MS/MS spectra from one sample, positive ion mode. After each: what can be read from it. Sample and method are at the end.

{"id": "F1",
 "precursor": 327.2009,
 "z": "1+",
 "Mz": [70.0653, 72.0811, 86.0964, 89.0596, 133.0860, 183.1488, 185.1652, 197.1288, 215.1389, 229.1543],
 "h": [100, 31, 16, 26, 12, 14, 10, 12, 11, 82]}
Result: Small ions: 133.0860 C6H13O3+, 89.0596 C4H9O2+, 86.0964 C5H12N+, 72.0811 C4H10N+, 70.0653 C4H8N+. Often a marker: 89.0596 (polyethylene glycol unit), 86.0964 (leucine or isoleucine immonium), 70.0653 (proline immonium); isomers are possible. RT = 134 s

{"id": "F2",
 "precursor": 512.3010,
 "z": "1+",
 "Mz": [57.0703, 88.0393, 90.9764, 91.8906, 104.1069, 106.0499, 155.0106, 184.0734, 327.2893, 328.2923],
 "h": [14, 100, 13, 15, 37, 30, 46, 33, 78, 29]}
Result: Small ions: 106.0499 C3H8NO3+, 104.1069 C5H14NO+, 88.0393 C3H6NO2+, 57.0703 C4H9+. Often a marker: 104.1069 (choline); isomers are possible. RT = 334 s

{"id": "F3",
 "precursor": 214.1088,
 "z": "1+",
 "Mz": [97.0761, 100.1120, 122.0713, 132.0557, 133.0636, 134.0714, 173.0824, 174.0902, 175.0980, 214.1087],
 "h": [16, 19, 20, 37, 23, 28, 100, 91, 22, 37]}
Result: Ion formula C11H12N5+; adduct and structure open. A better scan would help confirm this. Estimated probability 0.94. RT = 446 s.
Annotated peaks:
- 97.0761 C5H9N2+ (loss of C6H3N3)
- 122.0713 C6H8N3+ (loss of C5H4N2)
- 132.0557 C7H6N3+ (loss of C4H6N2)
- 133.0636 C7H7N3+•
- 134.0714 C7H8N3+ (loss of C4H4N2)
- 173.0824 C9H9N4+ (loss of C2H3N)
- 174.0902 C9H10N4+•
- 175.0980 C9H11N4+ (loss of C2HN)
- 214.1087 C11H12N5+ precursor

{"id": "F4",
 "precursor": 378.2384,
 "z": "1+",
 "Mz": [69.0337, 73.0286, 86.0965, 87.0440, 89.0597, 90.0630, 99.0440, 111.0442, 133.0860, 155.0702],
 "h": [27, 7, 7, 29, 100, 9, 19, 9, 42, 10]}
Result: Tentatively Leu-Val-Phe, CC(C)CC(N)C(=O)NC(C(=O)NC(Cc1ccccc1)C(=O)O)C(C)C or a related isomer (C20H31N3O4, [M+H]+). Estimated probability 0.50. RT = 171 s.
Annotated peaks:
- 69.0337 C4H5O+
- 73.0286 C3H5O2+
- 86.0965 C5H12N+
- 87.0440 C4H7O2+
- 99.0440 C5H7O2+
- 111.0442 C6H7O2+
- 155.0702 C8H11O3+

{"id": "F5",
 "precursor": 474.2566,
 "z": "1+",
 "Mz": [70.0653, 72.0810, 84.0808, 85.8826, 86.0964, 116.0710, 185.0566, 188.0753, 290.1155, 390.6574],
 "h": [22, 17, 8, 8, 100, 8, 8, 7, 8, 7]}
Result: Ion formula probably C20H36N5O8+. A better scan would help confirm this. Estimated probability 0.70. RT = 141 s.
Annotated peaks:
- 70.0653 C4H8N+
- 72.0810 C4H10N+
- 84.0808 C5H10N+
- 86.0964 C5H12N+
- 116.0710 C5H10NO2+
- 185.0566 C7H9N2O4+

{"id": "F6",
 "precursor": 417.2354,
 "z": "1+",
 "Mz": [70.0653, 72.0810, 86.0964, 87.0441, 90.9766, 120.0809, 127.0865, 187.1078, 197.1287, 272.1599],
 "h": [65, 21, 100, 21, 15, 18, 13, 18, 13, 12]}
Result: Ion C18H33N4O7+, likely [M+H]+ of C18H32N4O7; structure open. A better scan would help confirm this. Estimated probability 0.87. RT = 146 s.
Annotated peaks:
- 70.0653 C4H8N+
- 72.0810 C4H10N+
- 86.0964 C5H12N+
- 87.0441 C4H7O2+
- 120.0809 C8H10N+
- 127.0865 C6H11N2O+
- 187.1078 C8H15N2O3+
- 197.1287 C10H17N2O2+
- 272.1599 C12H22N3O4+ (loss of C6H11NO3)

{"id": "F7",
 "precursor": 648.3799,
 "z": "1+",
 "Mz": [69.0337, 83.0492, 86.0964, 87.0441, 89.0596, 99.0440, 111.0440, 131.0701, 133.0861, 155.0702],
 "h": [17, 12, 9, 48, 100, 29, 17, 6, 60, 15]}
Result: Ion C28H58NO15+, likely [M+NH4]+ of C28H54O15; structure open. Estimated probability 0.83. RT = 167 s.
Annotated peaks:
- 69.0337 C4H5O+
- 83.0492 C5H7O+
- 87.0441 C4H7O2+
- 89.0596 C4H9O2+
- 99.0440 C5H7O2+
- 111.0440 C6H7O2+
- 131.0701 C6H11O3+
- 133.0861 C6H13O3+
- 155.0702 C8H11O3+
Ranked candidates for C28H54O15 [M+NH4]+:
- 20% O=C(O)CCCCC(=O)OCCOCCOCCOCCOCCOCCOCCOCCOCCOCCOCCO
- 5% OCCOCCOCCOCCOCCOCCOC1COC2C(OCCOCCOCCOCCOCCO)COC12 (in silico)
- 75% other

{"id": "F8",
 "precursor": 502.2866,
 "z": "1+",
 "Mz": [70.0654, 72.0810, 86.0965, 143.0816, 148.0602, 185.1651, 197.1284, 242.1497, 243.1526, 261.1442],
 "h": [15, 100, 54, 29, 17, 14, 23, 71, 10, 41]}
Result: Ion formula probably C22H40N5O8+. Estimated probability 0.66. RT = 124 s.
Annotated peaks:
- 70.0654 C4H8N+
- 72.0810 C4H10N+
- 86.0965 C5H12N+
- 143.0816 C6H11N2O2+
- 148.0602 C5H10NO4+
- 185.1651 C10H21N2O+
- 197.1284 C10H17N2O2+
- 242.1497 C11H20N3O3+
- 261.1442 C11H21N2O5+

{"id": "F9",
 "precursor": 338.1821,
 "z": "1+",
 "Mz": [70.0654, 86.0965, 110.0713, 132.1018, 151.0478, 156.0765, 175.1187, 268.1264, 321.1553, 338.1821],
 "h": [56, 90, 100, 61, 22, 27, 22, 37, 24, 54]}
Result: Ion formula probably C15H24N5O4+. Estimated probability 0.75. RT = 21 s.
Annotated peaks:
- 70.0654 C4H8N+
- 86.0965 C5H12N+
- 110.0713 C5H8N3+
- 132.1018 C6H14NO2+
- 156.0765 C6H10N3O2+ (loss of C9H14N2O2)
- 175.1187 C6H15N4O2+ (loss of C9H9NO2)
- 321.1553 C15H21N4O4+ (loss of NH3)
- 338.1821 C15H24N5O4+ precursor

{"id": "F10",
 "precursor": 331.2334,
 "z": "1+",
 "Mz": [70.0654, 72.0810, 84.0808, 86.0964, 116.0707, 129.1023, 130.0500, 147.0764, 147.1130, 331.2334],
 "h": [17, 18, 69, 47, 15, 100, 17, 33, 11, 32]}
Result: Tentatively Lys-Ala-Leu, CC(C)CC(NC(=O)C(C)NC(=O)C(N)CCCCN)C(=O)O or a related isomer (C15H30N4O4, [M+H]+). Class: Polypeptides. Estimated probability 0.52. RT = 20 s.
Annotated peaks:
- 70.0654 C4H8N+
- 72.0810 C4H10N+
- 84.0808 C5H10N+
- 86.0964 C5H12N+
- 116.0707 C5H10NO2+
- 129.1023 C6H13N2O+
- 130.0500 C5H8NO3+
- 147.0764 C5H11N2O3+ (loss of C10H20N2O)
- 147.1130 C6H15N2O2+ (loss of C9H16N2O2)
- 331.2334 C15H31N4O4+ precursor
Ranked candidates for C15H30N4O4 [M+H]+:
- 30% Lys-Ala-Ile, CCC(C)C(NC(=O)C(C)NC(=O)C(N)CCCCN)C(=O)O
- 12% Lys-Ala-Leu, CC(C)CC(NC(=O)C(C)NC(=O)C(N)CCCCN)C(=O)O
- 5% Lys-Ile-Ala, CCC(C)C(NC(=O)C(N)CCCCN)C(=O)NC(C)C(=O)O
- 53% other

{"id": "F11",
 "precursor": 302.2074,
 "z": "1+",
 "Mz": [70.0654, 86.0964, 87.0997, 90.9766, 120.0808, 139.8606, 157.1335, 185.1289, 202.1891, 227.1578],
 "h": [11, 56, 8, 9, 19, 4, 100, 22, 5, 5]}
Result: Tentatively Ala-Ile-Val, CCC(C)C(NC(=O)C(C)N)C(=O)NC(C(=O)O)C(C)C or a related isomer (C14H27N3O4, [M+H]+). Estimated probability 0.56. RT = 120 s.
Annotated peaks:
- 70.0654 C4H8N+
- 86.0964 C5H12N+
- 120.0808 C8H10N+ (loss of C6H18N2O4)
- 157.1335 C8H17N2O+ (loss of C6H11NO3)
- 185.1289 C9H17N2O2+ (loss of C5H11NO2)
Ranked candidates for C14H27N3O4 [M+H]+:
- 56% Ala-Ile-Val, CCC(C)C(NC(=O)C(C)N)C(=O)NC(C(=O)O)C(C)C
- 6% Ala-Leu-Val, CC(C)CC(NC(=O)C(C)N)C(=O)NC(C(=O)O)C(C)C
- 38% other

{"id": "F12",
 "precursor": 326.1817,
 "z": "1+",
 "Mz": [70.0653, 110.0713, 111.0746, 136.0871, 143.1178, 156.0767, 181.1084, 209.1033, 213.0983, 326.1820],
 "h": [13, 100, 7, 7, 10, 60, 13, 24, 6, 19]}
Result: Tentatively CC(N)C(=O)NC(Cc1cnc[nH]1)C(=O)NC(C(=O)O)C(C)C or a related isomer (C14H23N5O4, [M+H]+). Class: Polypeptides. Estimated probability 0.50. RT = 19 s.
Annotated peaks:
- 70.0653 C4H8N+
- 110.0713 C5H8N3+
- 136.0871 C7H10N3+ (loss of C7H14N2O4)
- 143.1178 C7H15N2O+ (loss of C7H9N3O3)
- 156.0767 C6H10N3O2+ (loss of C8H14N2O2)
- 181.1084 C8H13N4O+ (loss of C6H11NO3)
- 209.1033 C9H13N4O2+ (loss of C5H11NO2)
- 213.0983 C8H13N4O3+ (loss of C6H11NO)
- 326.1820 C14H24N5O4+ precursor

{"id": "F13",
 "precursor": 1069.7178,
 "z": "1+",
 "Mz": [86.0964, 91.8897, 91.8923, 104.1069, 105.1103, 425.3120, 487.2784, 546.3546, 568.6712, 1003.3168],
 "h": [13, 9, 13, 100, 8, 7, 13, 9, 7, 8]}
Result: Likely the lipid PC O-18:0 (C26H54NO7P, [2M+Na]+). This ion alone may not settle the call. Estimated probability 0.81. RT = 351 s.
Annotated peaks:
- 86.0964 C5H12N+
- 104.1069 C5H14NO+
- 425.3120 C21H45O8+

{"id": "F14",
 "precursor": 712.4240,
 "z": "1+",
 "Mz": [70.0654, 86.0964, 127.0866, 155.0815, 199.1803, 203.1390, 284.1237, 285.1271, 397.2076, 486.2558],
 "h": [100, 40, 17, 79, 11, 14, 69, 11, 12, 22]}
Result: Ion C33H58N7O10+, likely [M+H]+ of C33H57N7O10; structure open. Estimated probability 0.85. RT = 170 s.
Annotated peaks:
- 70.0654 C4H8N+
- 86.0964 C5H12N+
- 127.0866 C6H11N2O+
- 155.0815 C7H11N2O2+
- 199.1803 C11H23N2O+
- 203.1390 C9H19N2O3+
- 284.1237 C12H18N3O5+
- 486.2558 C21H36N5O8+

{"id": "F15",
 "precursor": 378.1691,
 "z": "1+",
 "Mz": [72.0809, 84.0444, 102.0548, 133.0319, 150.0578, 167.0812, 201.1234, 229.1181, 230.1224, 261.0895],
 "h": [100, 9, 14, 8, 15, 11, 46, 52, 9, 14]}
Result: Tentatively Val-Glu-Met, CSCCC(NC(=O)C(CCC(=O)O)NC(=O)C(N)C(C)C)C(=O)O or a related isomer (C15H27N3O6S, [M+H]+). Estimated probability 0.65. RT = 80 s.
Annotated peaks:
- 72.0809 C4H10N+
- 84.0444 C4H6NO+
- 102.0548 C4H8NO2+
- 133.0319 C5H9O2S+
- 150.0578 C5H12NO2S+
- 167.0812 C8H11N2O2+
- 201.1234 C9H17N2O3+ (loss of C6H11NO3S)
- 229.1181 C10H17N2O4+ (loss of C5H11NO2S)
- 261.0895 C10H17N2O4S+ (loss of C5H11NO2)
Ranked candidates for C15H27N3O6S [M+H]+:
- 65% Val-Glu-Met, CSCCC(NC(=O)C(CCC(=O)O)NC(=O)C(N)C(C)C)C(=O)O
- 35% other

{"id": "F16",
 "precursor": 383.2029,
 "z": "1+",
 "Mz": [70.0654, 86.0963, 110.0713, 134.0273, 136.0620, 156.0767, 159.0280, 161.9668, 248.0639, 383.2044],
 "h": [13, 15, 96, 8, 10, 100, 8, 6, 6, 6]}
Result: Small ions: 156.0767 C6H10N3O2+, 136.0620 C5H6N5+, 110.0713 C5H8N3+, 86.0963 C5H12N+, 70.0654 C4H8N+. Often a marker: 110.0713 (histidine immonium); isomers are possible. Tentative formulas, best first: C16H27N6O5+ 0.23. RT = 19 s

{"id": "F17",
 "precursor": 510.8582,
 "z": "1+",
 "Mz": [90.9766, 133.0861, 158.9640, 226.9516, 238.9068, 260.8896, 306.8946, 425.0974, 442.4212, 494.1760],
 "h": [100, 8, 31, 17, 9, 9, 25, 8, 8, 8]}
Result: Likely inorganic or metal-containing ion. Estimated probability 0.80. RT = 499 s

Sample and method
Sample origin: Mus sp.
MS platform: Q Exactive
Sample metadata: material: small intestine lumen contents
Project: Mice GI lumen contents
